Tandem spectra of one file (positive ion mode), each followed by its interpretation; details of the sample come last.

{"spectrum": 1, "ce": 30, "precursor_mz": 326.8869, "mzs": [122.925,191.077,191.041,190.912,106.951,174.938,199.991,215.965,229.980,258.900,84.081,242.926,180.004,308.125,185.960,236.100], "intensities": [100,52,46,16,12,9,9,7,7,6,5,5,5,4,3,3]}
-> Reads as inorganic or metal-containing ion. Eluted at 1.0 min.

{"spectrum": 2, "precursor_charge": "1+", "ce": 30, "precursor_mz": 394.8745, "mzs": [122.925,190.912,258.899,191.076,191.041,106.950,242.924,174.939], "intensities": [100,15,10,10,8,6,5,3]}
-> Reads as inorganic or metal-containing ion. Eluted at 1.0 min.

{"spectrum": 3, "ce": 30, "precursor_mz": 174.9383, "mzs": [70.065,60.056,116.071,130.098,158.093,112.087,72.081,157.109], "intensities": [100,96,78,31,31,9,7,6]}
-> No formula scored well. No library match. The spectrum may be mixed. Eluted at 1.0 min.

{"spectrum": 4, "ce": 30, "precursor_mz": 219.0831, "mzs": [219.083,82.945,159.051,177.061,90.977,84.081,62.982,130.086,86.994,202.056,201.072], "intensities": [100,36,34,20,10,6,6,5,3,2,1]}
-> No formula scored well. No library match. The spectrum may be mixed. Eluted at 1.0 min.

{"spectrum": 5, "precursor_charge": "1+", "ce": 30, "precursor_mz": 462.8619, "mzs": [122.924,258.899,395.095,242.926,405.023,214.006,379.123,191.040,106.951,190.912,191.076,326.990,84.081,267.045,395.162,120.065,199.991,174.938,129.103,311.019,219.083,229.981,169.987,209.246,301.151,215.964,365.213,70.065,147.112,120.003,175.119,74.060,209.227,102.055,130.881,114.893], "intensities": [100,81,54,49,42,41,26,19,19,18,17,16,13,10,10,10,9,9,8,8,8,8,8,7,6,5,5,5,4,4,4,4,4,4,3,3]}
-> Low-mass fragments fit 129.103 C6H13N2O+, 120.065 C4H10NO3+, 84.081 C5H10N+. No formula scored well. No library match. Eluted at 1.0 min.

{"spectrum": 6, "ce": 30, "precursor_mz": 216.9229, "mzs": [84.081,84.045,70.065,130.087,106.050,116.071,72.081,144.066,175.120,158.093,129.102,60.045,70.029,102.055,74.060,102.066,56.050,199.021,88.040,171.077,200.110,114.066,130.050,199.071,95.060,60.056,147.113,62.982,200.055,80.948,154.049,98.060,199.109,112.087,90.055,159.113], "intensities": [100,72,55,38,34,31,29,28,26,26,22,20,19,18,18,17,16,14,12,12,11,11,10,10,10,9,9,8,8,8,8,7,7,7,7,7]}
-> No formula scored well. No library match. Eluted at 1.0 min.

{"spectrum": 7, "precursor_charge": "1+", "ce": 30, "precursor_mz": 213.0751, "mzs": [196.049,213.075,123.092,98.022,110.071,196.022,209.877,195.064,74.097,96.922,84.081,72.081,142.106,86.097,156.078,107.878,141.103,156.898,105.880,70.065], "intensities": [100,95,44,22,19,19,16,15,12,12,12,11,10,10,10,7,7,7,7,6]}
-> [M+K]+ of C6H14N4O2; best candidate, uncertain: Arginine, NC(N)=NCCCC(N)C(=O)O. Another ion of the same compound would help confirm this. Eluted at 1.0 min.
Peak assignments: m/z 213.075 precursor; m/z 196.049 C6H11KN3O2+ (NH3 lost); m/z 195.064 C6H12KN4O+ (H2O lost); m/z 110.071 C5H8N3+ (CH6KNO2 lost); m/z 86.097 C5H12N+ (CH2KN3O2 lost); m/z 84.081 C5H10N+ (CH4KN3O2 lost); m/z 74.097 C4H12N+ (C2H2KN3O2 lost); m/z 72.081 C4H10N+ (C2H4KN3O2 lost); m/z 70.065 C4H8N+ (C2H6KN3O2 lost)

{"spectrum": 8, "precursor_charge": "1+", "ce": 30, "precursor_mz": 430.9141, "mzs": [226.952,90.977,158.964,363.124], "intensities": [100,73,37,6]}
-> Reads as inorganic or metal-containing ion. Eluted at 1.0 min.

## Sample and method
Acquired on: Thermo Q Exactive Orbitrap
Run type: pooled QC
This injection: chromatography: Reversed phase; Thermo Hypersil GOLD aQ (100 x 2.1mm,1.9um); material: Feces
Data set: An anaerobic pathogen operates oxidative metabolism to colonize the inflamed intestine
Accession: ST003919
